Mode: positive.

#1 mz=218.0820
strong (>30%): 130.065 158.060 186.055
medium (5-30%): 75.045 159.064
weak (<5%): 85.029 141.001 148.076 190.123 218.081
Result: C12H12NO3+; most likely C12H11NO3 as [M+H]+. No structure assigned. (p = 0.79). It comes off at 109 s.
Annotated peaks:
  75.045 C3H7O2+
  130.065 C9H8N+ (C3H4O3 lost)
  158.060 C10H8NO+ (C2H4O2 lost)
  186.055 C11H8NO2+ (CH4O lost)
  218.081 precursor

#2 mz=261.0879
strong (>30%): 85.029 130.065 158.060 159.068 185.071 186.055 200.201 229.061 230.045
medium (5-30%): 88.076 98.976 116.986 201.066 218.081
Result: Likely calcium adduct ion: CaC7H17N4O4+. (p = 0.60). It comes off at 112 s.

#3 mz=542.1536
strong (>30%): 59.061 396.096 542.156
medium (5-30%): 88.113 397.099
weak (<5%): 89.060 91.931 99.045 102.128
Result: Best ion formula, uncertain: C27H25N3NaO8+. (p = 0.55). It comes off at 119 s.
Annotated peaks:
  59.061 C2H7N2+
  88.113 C5H14N+
  396.096 C21H15N3NaO4+
  542.156 precursor

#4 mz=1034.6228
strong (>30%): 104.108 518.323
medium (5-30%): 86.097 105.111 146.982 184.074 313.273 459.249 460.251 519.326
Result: By mass alone: 104.108 C5H14NO+, 86.097 C5H12N+. Possible markers: 104.108 (choline). It comes off at 231 s.

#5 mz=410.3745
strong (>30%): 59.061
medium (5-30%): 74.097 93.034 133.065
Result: By mass alone: 74.097 C4H12N+, 59.061 C2H7N2+. Candidate ion formulas, none certain: C24H48N3O2+ (85% of fragment height). It comes off at 253 s.

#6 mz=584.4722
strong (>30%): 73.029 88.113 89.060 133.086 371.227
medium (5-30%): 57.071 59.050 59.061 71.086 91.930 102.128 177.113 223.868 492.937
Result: Ion formula C30H66NO9+; adduct and structure open. Class: Organooxygen compounds. A better scan would help confirm this. (p = 0.91). It comes off at 267 s.
Annotated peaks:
  57.071 C4H9+
  59.050 C3H7O+
  71.086 C5H11+
  73.029 C3H5O2+
  89.060 C4H9O2+
  133.086 C6H13O3+
  177.113 C8H17O4+
  371.227 C16H35O9+

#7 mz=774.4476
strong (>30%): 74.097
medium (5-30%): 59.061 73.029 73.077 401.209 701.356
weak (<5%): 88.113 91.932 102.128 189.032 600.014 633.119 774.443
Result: By mass alone: 74.097 C4H12N+, 73.077 C3H9N2+, 73.029 C3H5O2+, 59.061 C2H7N2+. It comes off at 286 s.

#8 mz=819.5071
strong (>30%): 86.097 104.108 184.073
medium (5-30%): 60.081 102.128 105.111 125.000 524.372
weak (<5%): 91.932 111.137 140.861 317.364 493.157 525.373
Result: By mass alone: 104.108 C5H14NO+, 102.128 C6H16N+, 86.097 C5H12N+, 60.081 C3H10N+. Possible markers: 104.108 (choline). It comes off at 296 s.

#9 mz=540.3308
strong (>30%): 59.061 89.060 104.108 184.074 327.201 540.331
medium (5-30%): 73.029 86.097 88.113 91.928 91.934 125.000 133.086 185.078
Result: By mass alone: 104.108 C5H14NO+, 89.060 C4H9O2+, 88.113 C5H14N+, 86.097 C5H12N+, 73.029 C3H5O2+, 59.061 C2H7N2+. Possible markers: 104.108 (choline), 89.060 (polyethylene glycol unit). It comes off at 337 s.

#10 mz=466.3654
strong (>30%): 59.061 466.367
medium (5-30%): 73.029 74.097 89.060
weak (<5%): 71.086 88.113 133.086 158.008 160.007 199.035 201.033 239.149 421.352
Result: By mass alone: 89.060 C4H9O2+, 88.113 C5H14N+, 74.097 C4H12N+, 73.029 C3H5O2+, 71.086 C5H11+, 59.061 C2H7N2+. Possible markers: 89.060 (polyethylene glycol unit). It comes off at 424 s.

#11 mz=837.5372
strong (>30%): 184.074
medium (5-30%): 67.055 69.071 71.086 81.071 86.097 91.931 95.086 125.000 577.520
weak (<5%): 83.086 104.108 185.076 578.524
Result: By mass alone: 95.086 C7H11+, 86.097 C5H12N+, 81.071 C6H9+, 71.086 C5H11+, 69.071 C5H9+, 67.055 C5H7+. It comes off at 723 s.

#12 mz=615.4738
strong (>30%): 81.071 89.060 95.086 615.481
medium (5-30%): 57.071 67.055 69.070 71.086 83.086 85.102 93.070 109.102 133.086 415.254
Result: By mass alone: 109.102 C8H13+, 95.086 C7H11+, 93.070 C7H9+, 89.060 C4H9O2+, 85.102 C6H13+, 83.086 C6H11+, 81.071 C6H9+, 71.086 C5H11+, 69.070 C5H9+, 67.055 C5H7+, 57.071 C4H9+. Possible markers: 89.060 (polyethylene glycol unit). It comes off at 761 s.

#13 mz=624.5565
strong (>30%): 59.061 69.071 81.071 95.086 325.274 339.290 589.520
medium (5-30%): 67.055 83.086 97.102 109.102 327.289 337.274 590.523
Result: Ion formula C38H74NO5+; adduct and structure open. Class: Glycerolipids. (p = 0.98). It comes off at 825 s.
Annotated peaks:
  67.055 C5H7+
  69.071 C5H9+
  81.071 C6H9+
  83.086 C6H11+
  95.086 C7H11+
  97.102 C7H13+
  109.102 C8H13+
  325.274 C20H37O3+
  327.289 C20H39O3+
  337.274 C21H37O3+
  339.290 C21H39O3+
  589.520 C38H69O4+ (H2O + NH3 lost)

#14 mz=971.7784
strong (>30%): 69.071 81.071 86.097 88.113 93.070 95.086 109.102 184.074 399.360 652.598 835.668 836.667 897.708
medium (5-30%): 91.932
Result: By mass alone: 109.102 C8H13+, 95.086 C7H11+, 93.070 C7H9+, 88.113 C5H14N+, 86.097 C5H12N+, 81.071 C6H9+, 69.071 C5H9+. It comes off at 856 s.

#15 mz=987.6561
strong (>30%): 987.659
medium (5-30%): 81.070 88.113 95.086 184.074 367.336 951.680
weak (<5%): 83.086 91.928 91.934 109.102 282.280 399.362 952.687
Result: Precursor loses HCl to 951.680. By mass alone: 109.102 C8H13+, 95.086 C7H11+, 88.113 C5H14N+, 83.086 C6H11+, 81.070 C6H9+. It comes off at 870 s.

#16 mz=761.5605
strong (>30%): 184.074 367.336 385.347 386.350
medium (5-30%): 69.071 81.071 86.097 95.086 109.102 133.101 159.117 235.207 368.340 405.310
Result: By mass alone: 109.102 C8H13+, 95.086 C7H11+, 86.097 C5H12N+, 81.071 C6H9+, 69.071 C5H9+. It comes off at 874 s.

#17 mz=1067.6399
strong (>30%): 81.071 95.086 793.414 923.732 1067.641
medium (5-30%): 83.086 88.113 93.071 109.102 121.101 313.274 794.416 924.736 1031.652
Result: By mass alone: 121.101 C9H13+, 109.102 C8H13+, 95.086 C7H11+, 93.071 C7H9+, 88.113 C5H14N+, 83.086 C6H11+, 81.071 C6H9+. It comes off at 877 s.

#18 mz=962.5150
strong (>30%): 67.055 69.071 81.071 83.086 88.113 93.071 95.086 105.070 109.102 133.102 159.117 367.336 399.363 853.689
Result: By mass alone: 133.102 C10H13+, 109.102 C8H13+, 105.070 C8H9+, 95.086 C7H11+, 93.071 C7H9+, 88.113 C5H14N+, 83.086 C6H11+, 81.071 C6H9+, 69.071 C5H9+, 67.055 C5H7+. It comes off at 906 s.

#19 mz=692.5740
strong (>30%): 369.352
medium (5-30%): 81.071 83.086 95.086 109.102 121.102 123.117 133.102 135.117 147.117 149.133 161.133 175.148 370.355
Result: By mass alone: 149.133 C11H17+, 147.117 C11H15+, 135.117 C10H15+, 133.102 C10H13+, 123.117 C9H15+, 121.102 C9H13+, 109.102 C8H13+, 95.086 C7H11+, 83.086 C6H11+, 81.071 C6H9+. It comes off at 910 s.

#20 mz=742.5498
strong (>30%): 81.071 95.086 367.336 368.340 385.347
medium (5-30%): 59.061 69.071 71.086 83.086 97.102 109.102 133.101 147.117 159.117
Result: By mass alone: 133.101 C10H13+, 109.102 C8H13+, 97.102 C7H13+, 95.086 C7H11+, 83.086 C6H11+, 81.071 C6H9+, 71.086 C5H11+, 69.071 C5H9+, 59.061 C2H7N2+. It comes off at 925 s.

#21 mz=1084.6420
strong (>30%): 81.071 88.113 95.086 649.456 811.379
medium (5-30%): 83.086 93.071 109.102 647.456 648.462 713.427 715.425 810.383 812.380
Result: By mass alone: 109.102 C8H13+, 95.086 C7H11+, 93.071 C7H9+, 88.113 C5H14N+, 83.086 C6H11+, 81.071 C6H9+. It comes off at 934 s.

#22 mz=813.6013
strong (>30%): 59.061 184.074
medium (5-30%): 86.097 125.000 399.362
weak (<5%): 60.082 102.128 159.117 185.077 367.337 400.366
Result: By mass alone: 86.097 C5H12N+, 59.061 C2H7N2+. It comes off at 940 s.

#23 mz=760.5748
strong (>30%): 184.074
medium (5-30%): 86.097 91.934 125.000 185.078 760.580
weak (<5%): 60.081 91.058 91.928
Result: Tentatively the lipid PC 34:2 (C42H80NO8P, [M+H]+). What was isolated is the M+2 isotope of that ion. (p = 0.66). It comes off at 1010 s.

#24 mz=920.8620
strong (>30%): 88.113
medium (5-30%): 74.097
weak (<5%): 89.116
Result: Best ion formula, uncertain: C58H114NO6+. (p = 0.59). It comes off at 1015 s.

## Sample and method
Species: Homo sapiens
Instrument: Q-Exactive
Study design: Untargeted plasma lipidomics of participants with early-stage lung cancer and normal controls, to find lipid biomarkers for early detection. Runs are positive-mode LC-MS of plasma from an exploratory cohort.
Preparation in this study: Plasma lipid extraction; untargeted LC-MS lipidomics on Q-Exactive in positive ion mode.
Method: positive mode LC-MS, Q-Exactive
Material: plasma
Clinical group: normal control
Title: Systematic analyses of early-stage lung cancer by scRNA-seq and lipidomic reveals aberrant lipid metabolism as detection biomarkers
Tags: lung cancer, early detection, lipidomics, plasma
